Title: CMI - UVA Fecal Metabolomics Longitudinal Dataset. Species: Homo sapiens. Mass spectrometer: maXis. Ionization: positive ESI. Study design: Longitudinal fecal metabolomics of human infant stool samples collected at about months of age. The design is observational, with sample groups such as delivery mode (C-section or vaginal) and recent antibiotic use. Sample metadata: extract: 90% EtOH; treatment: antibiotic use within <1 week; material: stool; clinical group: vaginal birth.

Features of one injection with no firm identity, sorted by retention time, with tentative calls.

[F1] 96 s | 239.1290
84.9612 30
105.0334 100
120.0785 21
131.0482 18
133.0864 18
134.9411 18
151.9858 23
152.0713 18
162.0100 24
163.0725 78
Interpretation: Best ion formula, uncertain: C13H19O4+. Much of the strong signal is not assigned to this ion.

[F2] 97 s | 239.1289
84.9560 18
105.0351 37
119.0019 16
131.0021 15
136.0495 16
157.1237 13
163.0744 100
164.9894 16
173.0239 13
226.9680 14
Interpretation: Best ion formula, uncertain: C13H19O4+. Much of the strong signal is not assigned to this ion.

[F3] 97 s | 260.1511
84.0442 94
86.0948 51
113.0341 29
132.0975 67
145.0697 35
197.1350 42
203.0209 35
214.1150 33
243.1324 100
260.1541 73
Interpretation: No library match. No confident formula. Fragments with one fitting formula: 84.0442 C4H6NO+. Possible markers: 84.0442 (glutamate or glutamine fragment).

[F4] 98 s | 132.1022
84.9584 12
85.9665 11
86.0959 100 C5H12N+
87.1000 16
113.0579 5
113.9629 11
115.0414 12
129.0305 13
Interpretation: Tentatively Leucine, CC(C)CC(N)C(=O)O or a related isomer (C6H13NO2, [M+H]+). Class: Carboxylic acids and derivatives. A better scan would help confirm this. Estimated probability 0.57.
Possible structures for C6H13NO2 [M+H]+ (probability): Leucine, CC(C)CC(N)C(=O)O 0.57 | Isoleucine, CCC(C)C(N)C(=O)O 0.05 | other 0.38

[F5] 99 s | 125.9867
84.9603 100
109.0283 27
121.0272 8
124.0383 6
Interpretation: Reads as inorganic or metal-containing ion. A better scan would help confirm this. Estimated probability 0.62.

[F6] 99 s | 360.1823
105.0326 60 C7H5O+
163.0756 100 C10H11O2+
164.0782 13
167.9598 5
226.1243 4 C15H16NO+
256.9837 5
289.0469 4
Interpretation: Composition C20H26NO5+; not identified further. A better scan would help confirm this. Estimated probability 0.96.

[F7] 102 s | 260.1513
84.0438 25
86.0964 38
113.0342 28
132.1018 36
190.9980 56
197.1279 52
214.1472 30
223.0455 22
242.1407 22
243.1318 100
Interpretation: Composition C12H22NO5+; not identified further. A better scan would help confirm this. Much of the strong signal is not assigned to this ion.

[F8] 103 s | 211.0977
77.0393 14 C6H5+ phenyl
99.0820 5
100.9926 6
105.0336 72 C7H5O+ benzoyl
109.0794 6
126.9996 6
149.0598 100 C9H9O2+ (*CCOC(=O)c1ccccc1)
150.0609 7
166.9871 8
167.0742 6
Interpretation: [M+H]+ of C11H14O4, probably 2-(2-Hydroxyethoxy)ethyl benzoate, O=C(OCCOCCO)c1ccccc1. Class: Benzene and substituted derivatives. Estimated probability 0.73.
Possible structures for C11H14O4 [M+H]+ (probability): 2-(2-Hydroxyethoxy)ethyl benzoate, O=C(OCCOCCO)c1ccccc1 0.73 | other 0.27

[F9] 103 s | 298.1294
120.0817 66 C8H10N+
132.0804 36 C9H10N+
144.0819 21 C10H10N+
166.0838 24
216.0966 16
234.1170 35
262.1068 49 C14H16NO4+
263.1147 18 C14H17NO4+•
264.1112 21
280.1214 100
Interpretation: Ion C14H20NO6+, likely [M+H]+ of C14H19NO6; structure open. Estimated probability 0.78.

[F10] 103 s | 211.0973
77.0375 7
80.9920 4
105.0331 84 C7H5O+ benzoyl
112.0503 5
132.1020 5
149.0606 100 C9H9O2+ (*CCOC(=O)c1ccccc1)
150.0634 15
164.0351 4
Interpretation: [M+H]+ of C11H14O4, probably 2-(2-Hydroxyethoxy)ethyl benzoate, O=C(OCCOCCO)c1ccccc1. Class: Benzene and substituted derivatives. A better scan would help confirm this. Estimated probability 0.77.
Possible structures for C11H14O4 [M+H]+ (probability): 2-(2-Hydroxyethoxy)ethyl benzoate, O=C(OCCOCCO)c1ccccc1 0.77 | other 0.23

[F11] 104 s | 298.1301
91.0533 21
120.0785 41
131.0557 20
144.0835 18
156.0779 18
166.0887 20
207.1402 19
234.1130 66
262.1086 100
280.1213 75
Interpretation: Ion C14H20NO6+, likely [M+H]+ of C14H19NO6; structure open.

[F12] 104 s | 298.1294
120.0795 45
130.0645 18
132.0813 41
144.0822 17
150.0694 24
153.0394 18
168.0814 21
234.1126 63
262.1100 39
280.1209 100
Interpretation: Ion C14H20NO6+, likely [M+H]+ of C14H19NO6; structure open.

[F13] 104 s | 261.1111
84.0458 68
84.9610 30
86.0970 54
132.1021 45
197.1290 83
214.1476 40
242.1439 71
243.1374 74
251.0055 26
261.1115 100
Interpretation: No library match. No confident formula. Fragments with one fitting formula: 86.0970 C5H12N+. Possible markers: 86.0970 (leucine or isoleucine immonium).

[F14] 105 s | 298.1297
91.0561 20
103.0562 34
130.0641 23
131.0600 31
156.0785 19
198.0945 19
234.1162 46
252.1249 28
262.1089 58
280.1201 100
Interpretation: Composition C14H20NO6+; not identified further. A better scan would help confirm this. Much of the strong signal is not assigned to this ion.

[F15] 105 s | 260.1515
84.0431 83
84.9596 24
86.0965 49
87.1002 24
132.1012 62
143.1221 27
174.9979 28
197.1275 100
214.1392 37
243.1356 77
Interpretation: Composition C12H22NO5+; not identified further. A better scan would help confirm this. Much of the strong signal is not assigned to this ion.

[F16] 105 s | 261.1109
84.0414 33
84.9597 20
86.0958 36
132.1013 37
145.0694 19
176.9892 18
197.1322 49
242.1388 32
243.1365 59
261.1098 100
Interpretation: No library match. No confident formula. Fragments with one fitting formula: 86.0958 C5H12N+. Possible markers: 86.0958 (leucine or isoleucine immonium).

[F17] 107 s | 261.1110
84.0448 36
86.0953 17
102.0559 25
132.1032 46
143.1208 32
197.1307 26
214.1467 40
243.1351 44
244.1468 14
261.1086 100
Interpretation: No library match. No confident formula. Fragments with one fitting formula: 132.1032 C6H14NO2+, 102.0559 C4H8NO2+, 84.0448 C4H6NO+. Possible markers: 84.0448 (glutamate or glutamine fragment).

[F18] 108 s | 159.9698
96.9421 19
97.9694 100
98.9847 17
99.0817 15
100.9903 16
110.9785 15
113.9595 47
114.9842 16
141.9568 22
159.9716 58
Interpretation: Best ion formula, uncertain: C4H2NO4S+. A better scan would help confirm this.

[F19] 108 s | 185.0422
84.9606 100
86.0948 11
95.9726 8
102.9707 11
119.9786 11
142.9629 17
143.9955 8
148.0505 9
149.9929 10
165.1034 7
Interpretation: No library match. No confident formula.

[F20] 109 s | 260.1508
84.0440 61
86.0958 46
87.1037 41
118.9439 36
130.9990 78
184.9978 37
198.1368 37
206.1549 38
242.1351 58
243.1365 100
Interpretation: Best ion formula, uncertain: C12H22NO5+. Much of the strong signal is not assigned to this ion.

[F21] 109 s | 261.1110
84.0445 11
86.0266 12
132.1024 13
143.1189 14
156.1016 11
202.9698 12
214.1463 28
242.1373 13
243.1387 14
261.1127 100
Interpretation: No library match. No confident formula. Fragments with one fitting formula: 143.1189 C7H15N2O+, 84.0445 C4H6NO+. Possible markers: 84.0445 (glutamate or glutamine fragment).

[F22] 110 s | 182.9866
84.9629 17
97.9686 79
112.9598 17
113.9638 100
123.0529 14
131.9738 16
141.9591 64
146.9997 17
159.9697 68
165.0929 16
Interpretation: Reads as inorganic or metal-containing ion. A better scan would help confirm this. Estimated probability 0.78.

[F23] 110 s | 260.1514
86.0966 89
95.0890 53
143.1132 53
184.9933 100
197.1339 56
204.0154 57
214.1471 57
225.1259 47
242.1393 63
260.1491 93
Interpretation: Best ion formula, uncertain: C12H22NO5+. A better scan would help confirm this. Much of the strong signal is not assigned to this ion.

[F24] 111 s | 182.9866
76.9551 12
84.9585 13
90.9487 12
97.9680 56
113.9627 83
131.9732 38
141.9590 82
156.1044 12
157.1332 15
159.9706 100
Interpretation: Reads as inorganic or metal-containing ion. Estimated probability 0.80.

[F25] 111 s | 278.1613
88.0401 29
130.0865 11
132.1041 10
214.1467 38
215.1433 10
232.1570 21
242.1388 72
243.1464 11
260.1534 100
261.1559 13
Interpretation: Composition C12H24NO6+; not identified further. A better scan would help confirm this.

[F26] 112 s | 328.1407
91.0559 18
120.0814 47 C8H10N+
132.0817 51 C9H10N+
149.0636 23
264.1213 24
265.1295 19
292.1238 39
293.1320 16
310.1291 100 C15H20NO6+
311.1284 29
Interpretation: Ion C15H22NO7+, likely [M+H]+ of C15H21NO7; structure open. Estimated probability 0.84.
Possible structures for C15H21NO7 [M+H]+ (probability): O=CC(NC(Cc1ccccc1)C(=O)O)C(O)C(O)C(O)CO 0.22 | other 0.78

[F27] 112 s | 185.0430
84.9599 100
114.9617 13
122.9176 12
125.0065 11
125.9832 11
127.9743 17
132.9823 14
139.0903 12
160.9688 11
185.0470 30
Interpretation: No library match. No confident formula.

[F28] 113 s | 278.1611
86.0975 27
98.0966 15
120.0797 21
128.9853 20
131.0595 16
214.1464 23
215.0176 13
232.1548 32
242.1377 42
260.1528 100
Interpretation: Composition C12H24NO6+; not identified further. A better scan would help confirm this.

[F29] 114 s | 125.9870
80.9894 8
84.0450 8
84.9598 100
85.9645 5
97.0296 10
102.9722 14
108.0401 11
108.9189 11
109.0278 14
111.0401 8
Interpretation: Probably not a sample metabolite as such: calcium adduct ion, CaC3H4NO2+. Estimated probability 0.65.

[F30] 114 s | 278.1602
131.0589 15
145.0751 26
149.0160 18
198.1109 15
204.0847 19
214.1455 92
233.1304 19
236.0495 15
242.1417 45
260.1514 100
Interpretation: Composition C12H24NO6+; not identified further. A better scan would help confirm this.

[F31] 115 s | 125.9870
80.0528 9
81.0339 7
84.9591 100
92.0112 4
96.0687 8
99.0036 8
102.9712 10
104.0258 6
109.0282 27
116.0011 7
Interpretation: Reads as inorganic or metal-containing ion. A better scan would help confirm this. Estimated probability 0.69.

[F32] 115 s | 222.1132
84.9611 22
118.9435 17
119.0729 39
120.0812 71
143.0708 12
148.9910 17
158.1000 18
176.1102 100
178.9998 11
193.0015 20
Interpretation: Ion C12H16NO3+, likely [M+H]+ of C12H15NO3; structure open.

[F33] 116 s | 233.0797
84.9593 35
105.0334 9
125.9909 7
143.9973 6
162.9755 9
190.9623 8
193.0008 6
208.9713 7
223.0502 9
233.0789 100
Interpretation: Composition C11H14NaO4+; not identified further. Another ion of the same compound would help confirm this.

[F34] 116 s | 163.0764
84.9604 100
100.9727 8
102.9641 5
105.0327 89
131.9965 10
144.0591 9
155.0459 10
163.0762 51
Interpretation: Composition C10H11O2+; not identified further. A better scan would help confirm this.
